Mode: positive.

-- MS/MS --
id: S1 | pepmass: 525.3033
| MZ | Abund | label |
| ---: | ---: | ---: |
| 146.0793 | 0.01 |  |
| 184.0737 | 0.01 |  |
| 213.9314 | 0.01 |  |
| 259.1664 | 0.01 | C15H24NaO2+ |
| 261.1823 | 0.04 | C15H26NaO2+ |
| 277.1772 | 0.03 | C15H26NaO3+ |
| 287.0376 | 0.04 | C9H12NaO9+ |
| 289.0533 | 0.04 | C9H14NaO9+ |
| 296.1332 | 0.01 |  |
| 347.2548 | 0.04 |  |
| 439.2272 | 0.02 |  |
| 481.2411 | 0.13 | C23H38NaO9+ |
| 507.2186 | 0.03 |  |
| 525.3035 | 1.00 | C26H46NaO9+ precursor |
Result: Tentative composition C26H46NaO9+. RT 5.4 min.

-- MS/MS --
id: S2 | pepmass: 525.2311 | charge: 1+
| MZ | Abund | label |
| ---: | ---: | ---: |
| 243.0473 | 0.06 | C8H12NaO7+ |
| 245.0624 | 0.04 |  |
| 259.1667 | 0.07 | C15H24NaO2+ |
| 261.1822 | 0.22 | C15H26NaO2+ |
| 277.1774 | 0.32 | C15H26NaO3+ |
| 287.0371 | 0.27 | C9H12NaO9+ |
| 289.0527 | 0.23 | C9H14NaO9+ |
| 345.2422 | 0.02 |  |
| 347.2530 | 0.01 |  |
| 439.2294 | 0.07 | C21H36NaO8+ |
| 481.2405 | 0.40 | C23H38NaO9+ |
| 507.2217 | 0.01 |  |
| 525.2311 | 1.00 | C24H38NaO11+ precursor |
Result: Likely formula C24H38O11 ([M+Na]+, ion C24H38NaO11+). RT 5.3 min.

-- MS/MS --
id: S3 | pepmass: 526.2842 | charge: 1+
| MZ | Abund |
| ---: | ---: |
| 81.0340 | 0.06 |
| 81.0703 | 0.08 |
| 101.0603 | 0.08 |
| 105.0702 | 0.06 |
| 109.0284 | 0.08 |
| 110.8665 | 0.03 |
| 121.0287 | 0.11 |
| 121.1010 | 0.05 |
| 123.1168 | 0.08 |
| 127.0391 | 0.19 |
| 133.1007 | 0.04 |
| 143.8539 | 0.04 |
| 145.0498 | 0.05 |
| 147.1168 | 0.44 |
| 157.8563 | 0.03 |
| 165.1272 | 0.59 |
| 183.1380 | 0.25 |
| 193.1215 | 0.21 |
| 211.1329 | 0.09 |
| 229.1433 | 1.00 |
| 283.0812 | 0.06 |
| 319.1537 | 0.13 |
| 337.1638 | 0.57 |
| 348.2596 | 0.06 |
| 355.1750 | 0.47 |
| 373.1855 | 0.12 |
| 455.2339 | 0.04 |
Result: Small ions: 147.1168 C11H15+, 127.0391 C6H7O3+, 123.1168 C9H15+, 121.1010 C9H13+, 109.0284 C6H5O2+, 105.0702 C8H9+, 101.0603 C5H9O2+, 81.0703 C6H9+, 81.0340 C5H5O+. No formula scored well. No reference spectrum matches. RT 5.2 min.

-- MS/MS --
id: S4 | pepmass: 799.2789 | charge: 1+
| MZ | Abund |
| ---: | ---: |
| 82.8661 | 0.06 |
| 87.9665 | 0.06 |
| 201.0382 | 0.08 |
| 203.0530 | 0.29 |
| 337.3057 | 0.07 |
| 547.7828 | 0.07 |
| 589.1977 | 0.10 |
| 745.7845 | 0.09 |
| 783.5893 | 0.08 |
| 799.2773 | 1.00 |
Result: The ion is C38H48NaO17+. This scan alone may not settle the call. RT 5.1 min.

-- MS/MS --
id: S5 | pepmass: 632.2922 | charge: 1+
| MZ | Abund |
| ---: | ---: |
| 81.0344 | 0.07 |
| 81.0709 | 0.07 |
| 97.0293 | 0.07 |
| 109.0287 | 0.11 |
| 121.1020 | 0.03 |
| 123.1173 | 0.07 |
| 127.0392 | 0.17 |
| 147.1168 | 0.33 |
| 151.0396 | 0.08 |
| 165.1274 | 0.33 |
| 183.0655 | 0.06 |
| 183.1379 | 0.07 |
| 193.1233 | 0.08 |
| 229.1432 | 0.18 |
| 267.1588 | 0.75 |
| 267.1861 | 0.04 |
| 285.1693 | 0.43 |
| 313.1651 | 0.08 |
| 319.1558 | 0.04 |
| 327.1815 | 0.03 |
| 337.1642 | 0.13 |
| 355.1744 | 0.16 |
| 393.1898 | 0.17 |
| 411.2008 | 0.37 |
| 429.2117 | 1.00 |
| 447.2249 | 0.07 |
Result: Formula candidates: C29H46NO14+ 0.62; C33H43N3NaO8+ 0.17. Top candidate: [M+NH4]+ of C29H42O14. Assuming C29H46NO14+: assigned ions: 447.2249 C21H35O10+, 429.2117 C21H33O9+, 411.2008 C21H31O8+, 355.1744 C18H27O7+, 337.1642 C18H25O6+, 313.1651 C16H25O6+, 285.1693 C15H25O5+, 267.1588 C15H23O4+, 229.1432 C12H21O4+, 193.1233 C12H17O2+, 183.1379 C11H19O2+, 183.0655 C9H11O4+, 165.1274 C11H17O+, 151.0396 C8H7O3+, 147.1168 C11H15+, 127.0392 C6H7O3+, 123.1173 C9H15+, 109.0287 C6H5O2+, 97.0293 C5H5O2+, 81.0709 C6H9+, 81.0344 C5H5O+. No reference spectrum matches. RT 5.4 min.

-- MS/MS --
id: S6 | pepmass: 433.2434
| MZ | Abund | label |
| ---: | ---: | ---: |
| 61.0291 | 0.15 | C2H5O2+ |
| 73.0291 | 0.09 | C3H5O2+ |
| 81.0341 | 0.07 | C5H5O+ |
| 81.0704 | 0.25 | C6H9+ |
| 83.0861 | 0.07 | C6H11+ |
| 85.0289 | 0.30 | C4H5O2+ |
| 91.0394 | 0.37 | C3H7O3+ |
| 95.0859 | 0.32 | C7H11+ |
| 97.0288 | 0.24 | C5H5O2+ |
| 97.0653 | 0.12 | C6H9O+ |
| 99.0444 | 0.06 | C5H7O2+ |
| 103.0392 | 0.08 | C4H7O3+ |
| 109.0285 | 0.07 | C6H5O2+ |
| 109.1013 | 0.06 | C8H13+ |
| 119.0858 | 0.14 | C9H11+ |
| 121.1018 | 0.07 | C9H13+ |
| 127.0392 | 0.20 | C6H7O3+ |
| 129.0547 | 0.06 | C6H9O3+ |
| 133.1011 | 0.12 | C10H13+ |
| 135.1167 | 0.07 | C10H15+ |
| 137.1326 | 0.08 | C10H17+ |
| 145.0497 | 0.08 | C6H9O4+ |
| 161.1324 | 0.58 | C12H17+ |
| 179.1430 | 0.47 | C12H19O+ |
| 183.0652 | 0.06 | C9H11O4+ |
| 201.0757 | 0.07 | C9H13O5+ |
| 253.1800 | 0.15 | C15H25O3+ |
| 271.1901 | 1.00 | C15H27O4+ |
| 283.0602 | 0.07 |  |
| 313.0699 | 0.22 |  |
| 337.0684 | 0.07 |  |
| 367.0794 | 0.07 |  |
| 379.0815 | 0.07 |  |
| 397.0916 | 0.35 |  |
| 415.1020 | 0.49 |  |
| 433.2403 | 0.24 | C21H37O9+ precursor |
Result: Tentative composition C21H37O9+. RT 5.2 min.

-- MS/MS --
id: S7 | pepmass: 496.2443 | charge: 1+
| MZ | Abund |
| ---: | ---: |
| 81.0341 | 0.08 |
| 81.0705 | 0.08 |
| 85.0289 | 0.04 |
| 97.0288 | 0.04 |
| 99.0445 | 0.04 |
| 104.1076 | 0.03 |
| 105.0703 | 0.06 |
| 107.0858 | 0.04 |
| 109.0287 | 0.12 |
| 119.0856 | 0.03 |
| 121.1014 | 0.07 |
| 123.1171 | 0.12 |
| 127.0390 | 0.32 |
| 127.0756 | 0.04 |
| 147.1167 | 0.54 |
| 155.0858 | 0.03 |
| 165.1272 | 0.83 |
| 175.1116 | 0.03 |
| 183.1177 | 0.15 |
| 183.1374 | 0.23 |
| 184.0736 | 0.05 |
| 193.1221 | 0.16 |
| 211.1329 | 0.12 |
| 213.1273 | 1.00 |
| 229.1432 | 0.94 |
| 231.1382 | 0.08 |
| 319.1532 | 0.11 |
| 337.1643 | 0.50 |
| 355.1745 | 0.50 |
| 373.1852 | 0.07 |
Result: Small ions: 147.1167 C11H15+, 127.0390 C6H7O3+, 123.1171 C9H15+, 121.1014 C9H13+, 109.0287 C6H5O2+, 105.0703 C8H9+, 81.0705 C6H9+, 81.0341 C5H5O+. Formula candidates: C27H34N3O6+ 0.45. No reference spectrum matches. RT 5.4 min.

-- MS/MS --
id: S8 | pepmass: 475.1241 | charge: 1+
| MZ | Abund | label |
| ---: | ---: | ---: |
| 103.0393 | 0.05 | C4H7O3+ |
| 271.0598 | 0.04 | C15H11O5+ |
| 283.0598 | 0.37 | C16H11O5+ |
| 295.0598 | 0.48 | C17H11O5+ |
| 311.0546 | 0.07 | C17H11O6+ |
| 313.0703 | 1.00 | C17H13O6+ |
| 323.0913 | 0.06 | C19H15O5+ |
| 325.0702 | 0.04 | C18H13O6+ |
| 337.0704 | 0.38 | C19H13O6+ |
| 343.0811 | 0.11 | C18H15O7+ |
| 351.0858 | 0.08 | C20H15O6+ |
| 361.0704 | 0.12 | C21H13O6+ |
| 379.0808 | 0.32 | C21H15O7+ |
| 397.0914 | 0.14 | C21H17O8+ |
| 415.1017 | 0.08 | C21H19O9+ |
| 439.1021 | 0.49 | C23H19O9+ |
| 457.1125 | 0.38 | C23H21O10+ |
| 475.1231 | 0.62 | C23H23O11+ precursor |
Result: Tentatively CC(=O)OCC1OC(c2c(O)cc(O)c3c(=O)cc(-c4ccc(O)cc4)oc23)C(O)C(O)C1O or a related isomer (C23H22O11, [M+H]+). RT 5.1 min.
Ranked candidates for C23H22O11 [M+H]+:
0.14 CC(=O)OCC1OC(c2c(O)cc(O)c3c(=O)cc(-c4ccc(O)cc4)oc23)C(O)C(O)C1O
0.86 not listed

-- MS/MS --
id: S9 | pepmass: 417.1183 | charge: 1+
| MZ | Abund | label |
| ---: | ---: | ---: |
| 167.0702 | 0.05 | C9H11O3+ |
| 283.0601 | 0.08 | C16H11O5+ |
| 313.0704 | 0.56 | C17H13O6+ |
| 337.0704 | 0.26 | C19H13O6+ |
| 343.0813 | 0.14 | C18H15O7+ |
| 363.0860 | 0.04 | C21H15O6+ |
| 381.0965 | 1.00 | C21H17O7+ |
| 399.1071 | 0.47 | C21H19O8+ |
| 417.1172 | 0.79 | C21H21O9+ precursor |
Result: Tentatively CC1OC(c2c(O)cc(O)c3c(=O)cc(-c4ccc(O)cc4)oc23)C(O)C(O)C1O or a related isomer (C21H20O9, [M+H]+). Class: Flavonoids. RT 5.4 min.
Ranked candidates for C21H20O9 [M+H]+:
0.28 CC1OC(c2c(O)cc(O)c3c(=O)cc(-c4ccc(O)cc4)oc23)C(O)C(O)C1O
0.72 not listed

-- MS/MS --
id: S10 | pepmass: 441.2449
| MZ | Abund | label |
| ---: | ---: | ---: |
| 193.1198 | 0.04 | C10H18NaO2+ |
| 245.0625 | 0.03 |  |
| 263.1980 | 0.06 | C15H28NaO2+ |
| 289.0522 | 0.05 |  |
| 355.1723 | 0.13 | C16H28NaO7+ |
| 397.1830 | 1.00 | C18H30NaO8+ |
| 441.2434 | 0.47 | C21H38NaO8+ precursor |
Result: Likely formula C21H38O8 ([M+Na]+, ion C21H38NaO8+). RT 5.2 min.

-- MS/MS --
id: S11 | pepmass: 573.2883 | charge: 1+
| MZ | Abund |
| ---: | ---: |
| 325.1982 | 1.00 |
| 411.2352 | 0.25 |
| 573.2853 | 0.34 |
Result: Mass differences fit C6H10O5 to 411.2352. Formula candidates: C26H46NaO12+ 0.48. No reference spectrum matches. RT 5.2 min.

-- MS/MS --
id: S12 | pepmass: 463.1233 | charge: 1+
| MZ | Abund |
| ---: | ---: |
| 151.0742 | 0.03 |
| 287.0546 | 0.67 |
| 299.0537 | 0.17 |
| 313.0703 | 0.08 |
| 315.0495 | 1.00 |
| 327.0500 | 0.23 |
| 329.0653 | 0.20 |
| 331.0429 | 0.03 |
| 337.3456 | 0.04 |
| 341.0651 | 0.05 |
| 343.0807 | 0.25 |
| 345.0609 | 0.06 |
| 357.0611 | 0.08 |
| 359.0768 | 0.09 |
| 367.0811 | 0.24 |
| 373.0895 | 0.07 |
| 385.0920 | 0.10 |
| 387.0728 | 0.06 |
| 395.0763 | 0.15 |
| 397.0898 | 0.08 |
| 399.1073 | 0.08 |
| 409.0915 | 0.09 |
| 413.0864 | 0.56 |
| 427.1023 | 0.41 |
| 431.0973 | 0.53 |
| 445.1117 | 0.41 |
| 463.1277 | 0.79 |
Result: Mass differences fit CH4O to 431.0973, 2 H2O to 427.1023. No formula scored well. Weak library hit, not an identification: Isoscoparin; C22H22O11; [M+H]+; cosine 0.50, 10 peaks. RT 5.3 min.

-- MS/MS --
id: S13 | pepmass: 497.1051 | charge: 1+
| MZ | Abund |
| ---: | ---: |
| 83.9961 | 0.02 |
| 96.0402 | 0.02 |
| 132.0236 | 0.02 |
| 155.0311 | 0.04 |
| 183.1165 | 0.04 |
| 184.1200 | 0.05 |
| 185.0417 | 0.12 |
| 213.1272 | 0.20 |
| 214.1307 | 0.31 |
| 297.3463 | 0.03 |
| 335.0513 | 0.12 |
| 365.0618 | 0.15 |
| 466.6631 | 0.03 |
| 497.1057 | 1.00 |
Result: The ion is C23H22NaO11+. Another ion of the same compound would help confirm this. RT 5.4 min.

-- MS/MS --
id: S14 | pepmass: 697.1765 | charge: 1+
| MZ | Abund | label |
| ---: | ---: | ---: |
| 121.0286 | 0.25 | C7H5O2+ |
| 265.0711 | 0.05 | C13H13O6+ |
| 311.0553 | 0.07 | C17H11O6+ |
| 313.0699 | 0.17 |  |
| 369.0969 | 0.04 |  |
| 379.0818 | 0.04 |  |
| 397.0925 | 0.31 | C21H17O8+ |
| 415.1020 | 1.00 | C21H19O9+ |
| 697.1759 | 0.05 | C34H33O16+ precursor |
Result: Tentative composition C34H33O16+. Class: Flavonoids. RT 5.3 min.

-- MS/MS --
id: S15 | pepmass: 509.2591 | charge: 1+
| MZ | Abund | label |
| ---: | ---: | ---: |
| 69.0704 | 0.06 | C5H9+ |
| 81.0342 | 0.08 | C5H5O+ |
| 81.0704 | 0.19 | C6H9+ |
| 82.9020 | 0.05 |  |
| 83.0496 | 0.10 | C5H7O+ |
| 83.0863 | 0.07 | C6H11+ |
| 97.0285 | 0.05 | C5H5O2+ |
| 99.0443 | 0.06 | C5H7O2+ |
| 101.0602 | 0.09 | C5H9O2+ |
| 105.0700 | 0.08 | C8H9+ |
| 107.0857 | 0.10 | C8H11+ |
| 109.0286 | 0.16 | C6H5O2+ |
| 119.0859 | 0.07 | C9H11+ |
| 121.0281 | 0.06 | C7H5O2+ |
| 121.1014 | 0.12 | C9H13+ |
| 123.1167 | 0.19 | C9H15+ |
| 127.0389 | 0.36 | C6H7O3+ |
| 127.0746 | 0.05 |  |
| 133.1014 | 0.06 | C10H13+ |
| 137.0593 | 0.12 | C8H9O2+ |
| 141.0915 | 0.05 | C8H13O2+ |
| 147.1168 | 0.81 | C11H15+ |
| 157.1015 | 0.05 | C12H13+ |
| 165.1275 | 1.00 | C11H17O+ |
| 175.1114 | 0.05 | C12H15O+ |
| 183.1378 | 0.33 | C11H19O2+ |
| 193.1224 | 0.22 | C12H17O2+ |
| 211.1340 | 0.11 | C12H19O3+ |
| 229.1434 | 0.98 | C12H21O4+ |
| 264.9404 | 0.06 |  |
| 270.7992 | 0.05 |  |
| 291.1623 | 0.06 |  |
| 319.1537 | 0.10 | C18H23O5+ |
| 337.1641 | 0.46 |  |
| 355.1754 | 0.47 | C18H27O7+ |
Result: Tentative composition C24H37N4O8+. RT 5.2 min.

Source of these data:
Species: Ochna multiflora
Acquired on: Orbitrap Fusion
Setting: botanical garden, adult live plants
Material: leaf
Title: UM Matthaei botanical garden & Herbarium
